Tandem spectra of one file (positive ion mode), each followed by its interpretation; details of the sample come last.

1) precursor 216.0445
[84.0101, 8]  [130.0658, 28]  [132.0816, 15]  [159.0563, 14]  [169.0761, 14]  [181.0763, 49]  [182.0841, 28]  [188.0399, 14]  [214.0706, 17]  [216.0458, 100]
By mass alone: 132.0816 C9H10N+. No confident formula. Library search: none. Observed at 11.8 min.

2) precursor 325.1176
[120.0446, 6](C7H6NO+)  [142.0655, 5](C10H8N+)  [148.0397, 59](C8H6NO2+)  [149.0432, 6]  [160.0760, 100](C10H10NO+)  [161.0794, 12]  [261.1028, 8](C17H13N2O+ (CH2O2 + H2O lost))  [289.0978, 19](C18H13N2O2+ (2 H2O lost))  [290.1008, 5]  [325.1188, 15](precursor)
Ion C18H17N2O4+, likely [M+H]+ of C18H16N2O4; structure open. Observed at 11.8 min.

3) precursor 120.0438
[65.0386, 79](C5H5+ (C2HNO lost))  [66.0421, 5]  [78.9846, 3]  [92.0496, 100](C6H6N+ (CO lost))  [93.0530, 7]  [120.0448, 15](precursor)
Likely 2-Aminobenzoic acid, Nc1ccccc1C(=O)O or a close isomer (C7H7NO2, [M+H-H2O]+). Observed at 11.9 min.
Possible structures for C7H7NO2 [M+H-H2O]+ (probability): 2-Aminobenzoic acid, Nc1ccccc1C(=O)O: 47% | other: 53%

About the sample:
Sample origin: Pseudomonas aurantiaca
Instrument: maXis
Preparation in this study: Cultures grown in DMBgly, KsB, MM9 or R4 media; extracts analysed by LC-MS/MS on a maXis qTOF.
Strain: PB-St2
Title: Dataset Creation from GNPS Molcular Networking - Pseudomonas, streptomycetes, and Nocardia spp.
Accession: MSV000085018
